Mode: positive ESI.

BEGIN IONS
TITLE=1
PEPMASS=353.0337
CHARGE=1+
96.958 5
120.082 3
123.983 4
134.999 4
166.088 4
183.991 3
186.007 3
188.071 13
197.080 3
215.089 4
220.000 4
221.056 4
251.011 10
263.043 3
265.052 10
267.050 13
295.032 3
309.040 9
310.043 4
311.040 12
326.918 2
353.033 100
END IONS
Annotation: Reads as calcium adduct ion (CaC9H17N2O8S+). RT = 29 s

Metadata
Organism: Homo sapiens
Acquired on: Q Exactive
Preparation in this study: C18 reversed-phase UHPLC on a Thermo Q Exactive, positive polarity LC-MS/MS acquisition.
Method: C18 RP-UHPLC, positive mode, Q Exactive
Material: blood plasma
Study: ONR HumanStudy
Tags: Sleep
MassIVE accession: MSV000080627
